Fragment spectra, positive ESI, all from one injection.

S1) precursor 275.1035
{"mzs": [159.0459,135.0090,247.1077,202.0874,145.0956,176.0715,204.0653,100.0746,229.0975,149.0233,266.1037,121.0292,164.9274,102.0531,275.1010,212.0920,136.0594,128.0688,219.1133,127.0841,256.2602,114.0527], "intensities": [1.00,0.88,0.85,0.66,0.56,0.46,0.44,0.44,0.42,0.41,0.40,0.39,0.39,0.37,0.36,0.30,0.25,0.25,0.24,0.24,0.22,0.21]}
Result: Losses from the precursor: CO to 247.1077, CH2O2 to 229.0975. By mass alone: 145.0956 C6H13N2O2+. RT = 584 s Collision energy 20.

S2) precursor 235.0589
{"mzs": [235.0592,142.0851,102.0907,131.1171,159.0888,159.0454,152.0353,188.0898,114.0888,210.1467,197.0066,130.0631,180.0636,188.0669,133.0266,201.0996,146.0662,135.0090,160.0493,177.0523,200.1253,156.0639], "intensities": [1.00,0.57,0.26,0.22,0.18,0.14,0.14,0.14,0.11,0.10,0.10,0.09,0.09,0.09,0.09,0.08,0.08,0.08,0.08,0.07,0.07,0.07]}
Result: By mass alone: 130.0631 C9H8N+, 102.0907 C5H12NO+. Commonly read as 130.0631 (indole methylene), though other structures fit. RT = 587 s Collision energy 16.

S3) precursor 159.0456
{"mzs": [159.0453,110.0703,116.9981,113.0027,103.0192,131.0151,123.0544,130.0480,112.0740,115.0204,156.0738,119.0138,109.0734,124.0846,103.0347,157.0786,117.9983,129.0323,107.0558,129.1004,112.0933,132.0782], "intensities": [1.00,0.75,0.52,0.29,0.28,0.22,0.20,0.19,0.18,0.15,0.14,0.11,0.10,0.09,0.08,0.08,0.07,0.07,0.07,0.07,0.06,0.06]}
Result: Tentative composition C7H11O2S+. Possibly formed in the source. Much of the strong signal is not assigned to this ion. RT = 587 s Collision energy 10.

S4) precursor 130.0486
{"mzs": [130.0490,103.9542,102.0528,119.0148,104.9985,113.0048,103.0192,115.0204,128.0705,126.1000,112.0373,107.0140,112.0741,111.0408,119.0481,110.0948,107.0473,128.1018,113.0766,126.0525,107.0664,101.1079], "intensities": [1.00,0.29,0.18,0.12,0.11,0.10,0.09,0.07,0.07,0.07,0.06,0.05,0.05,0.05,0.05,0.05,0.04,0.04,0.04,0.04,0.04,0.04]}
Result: Tentative composition C5H8NO3+. RT = 587 s Collision energy 8.

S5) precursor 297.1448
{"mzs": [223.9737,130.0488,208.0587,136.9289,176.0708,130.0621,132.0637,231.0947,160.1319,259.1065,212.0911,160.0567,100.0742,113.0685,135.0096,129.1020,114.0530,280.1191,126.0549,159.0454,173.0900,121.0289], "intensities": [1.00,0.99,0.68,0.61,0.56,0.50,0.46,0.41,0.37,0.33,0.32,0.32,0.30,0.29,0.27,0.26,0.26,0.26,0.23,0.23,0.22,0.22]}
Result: Losses from the precursor: NH3 to 280.1191. By mass alone: 132.0637 C5H10NO3+, 130.0488 C5H8NO3+, 129.1020 C6H13N2O+, 126.0549 C6H8NO2+. RT = 588 s Collision energy 21.

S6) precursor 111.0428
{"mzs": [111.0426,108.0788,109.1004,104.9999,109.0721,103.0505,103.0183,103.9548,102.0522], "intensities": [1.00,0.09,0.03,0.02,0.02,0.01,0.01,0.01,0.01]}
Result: Tentative composition C6H7O2+. Possibly formed in the source. RT = 588 s Collision energy 6.

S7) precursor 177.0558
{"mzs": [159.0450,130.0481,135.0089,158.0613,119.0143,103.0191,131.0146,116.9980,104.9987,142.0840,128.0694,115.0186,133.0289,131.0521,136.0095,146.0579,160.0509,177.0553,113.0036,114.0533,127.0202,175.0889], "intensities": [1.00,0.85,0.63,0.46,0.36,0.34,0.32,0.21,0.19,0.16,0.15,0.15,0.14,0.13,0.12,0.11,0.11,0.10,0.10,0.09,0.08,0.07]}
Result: Likely iron adduct ion: FeC6H17O2+. (p = 0.85). RT = 590 s Collision energy 11.7.

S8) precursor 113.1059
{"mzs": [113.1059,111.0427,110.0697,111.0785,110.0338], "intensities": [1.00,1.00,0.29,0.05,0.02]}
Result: Tentative composition C6H13N2+. Possibly formed in the source. Much of the strong signal is not assigned to this ion. RT = 590 s Collision energy 7.

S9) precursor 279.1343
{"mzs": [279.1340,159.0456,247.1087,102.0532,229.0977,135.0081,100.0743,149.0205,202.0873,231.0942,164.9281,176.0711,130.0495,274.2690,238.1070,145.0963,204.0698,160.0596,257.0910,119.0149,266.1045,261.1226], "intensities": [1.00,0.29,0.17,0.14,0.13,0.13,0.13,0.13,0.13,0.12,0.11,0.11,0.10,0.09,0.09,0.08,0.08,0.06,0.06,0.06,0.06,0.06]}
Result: Losses from the precursor: H2O to 261.1226, CH4O to 247.1087. By mass alone: 130.0495 C5H8NO3+, 102.0532 C4H8NO2+. Ranked ion formulas (unconfirmed): C11H23N2O4S+ (score 0.12, explains 57%). RT = 591 s Collision energy 20.

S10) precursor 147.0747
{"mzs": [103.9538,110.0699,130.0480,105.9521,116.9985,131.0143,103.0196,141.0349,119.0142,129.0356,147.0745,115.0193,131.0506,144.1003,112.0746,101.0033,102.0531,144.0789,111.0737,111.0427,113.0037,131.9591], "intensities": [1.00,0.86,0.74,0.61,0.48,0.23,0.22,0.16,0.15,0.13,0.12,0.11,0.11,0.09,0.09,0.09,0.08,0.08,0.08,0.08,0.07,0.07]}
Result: Tentative composition C5H11N2O3+. This ion alone may not settle the call. Much of the strong signal is not assigned to this ion. RT = 591 s Collision energy 9.3.

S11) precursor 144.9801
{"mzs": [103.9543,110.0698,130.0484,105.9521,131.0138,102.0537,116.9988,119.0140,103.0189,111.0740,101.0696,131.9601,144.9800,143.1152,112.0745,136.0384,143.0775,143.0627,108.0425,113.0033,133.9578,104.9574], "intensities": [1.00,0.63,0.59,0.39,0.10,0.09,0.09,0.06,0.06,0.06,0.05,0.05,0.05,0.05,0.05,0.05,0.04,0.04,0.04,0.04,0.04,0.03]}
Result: No confident match or formula. RT = 592 s Collision energy 9.

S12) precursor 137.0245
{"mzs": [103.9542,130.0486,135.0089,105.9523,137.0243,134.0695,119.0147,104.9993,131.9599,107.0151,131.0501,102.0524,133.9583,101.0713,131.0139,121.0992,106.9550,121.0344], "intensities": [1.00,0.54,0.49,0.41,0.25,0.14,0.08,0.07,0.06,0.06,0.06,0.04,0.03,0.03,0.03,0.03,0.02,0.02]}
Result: Unassigned. RT = 592 s Collision energy 8.5.

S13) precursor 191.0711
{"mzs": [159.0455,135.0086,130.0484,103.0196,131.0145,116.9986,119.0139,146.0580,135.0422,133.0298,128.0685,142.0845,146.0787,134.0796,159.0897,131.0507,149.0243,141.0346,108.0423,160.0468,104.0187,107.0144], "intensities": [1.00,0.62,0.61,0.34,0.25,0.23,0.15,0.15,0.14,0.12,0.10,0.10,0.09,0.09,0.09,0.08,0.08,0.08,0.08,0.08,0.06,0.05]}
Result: Likely iron adduct ion: FeC7H19O2+. (p = 0.67). RT = 593 s Collision energy 13.

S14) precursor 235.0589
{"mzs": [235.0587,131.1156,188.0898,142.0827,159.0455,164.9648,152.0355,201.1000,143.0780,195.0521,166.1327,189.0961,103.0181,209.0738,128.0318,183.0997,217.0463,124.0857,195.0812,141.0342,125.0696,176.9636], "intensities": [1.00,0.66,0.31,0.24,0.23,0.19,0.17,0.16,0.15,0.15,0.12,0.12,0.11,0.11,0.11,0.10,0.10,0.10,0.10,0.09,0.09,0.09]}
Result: Losses from the precursor: C5H8O4 to 103.0181. By mass alone: 124.0857 C6H10N3+. RT = 594 s Collision energy 16.

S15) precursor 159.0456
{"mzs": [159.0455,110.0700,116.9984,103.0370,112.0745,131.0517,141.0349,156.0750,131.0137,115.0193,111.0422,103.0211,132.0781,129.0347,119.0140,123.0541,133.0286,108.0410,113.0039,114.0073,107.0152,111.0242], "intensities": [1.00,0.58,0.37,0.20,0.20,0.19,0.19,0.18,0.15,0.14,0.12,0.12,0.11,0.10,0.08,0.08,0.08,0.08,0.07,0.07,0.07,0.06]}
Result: Losses from the precursor: H2O to 141.0349, CO to 131.0517, C2H4 to 131.0137, C3H6 to 116.9984. By mass alone: 110.0700 C5H8N3+. Commonly read as 110.0700 (histidine immonium), though other structures fit. RT = 595 s Collision energy 10.

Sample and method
Organism: Homo sapiens
Acquired on: Agilent 6550 QTOF
This injection: material: follicular fluid; method: HILIC positive mode; sample source: Follicular fluid; fertility status: Control
Project: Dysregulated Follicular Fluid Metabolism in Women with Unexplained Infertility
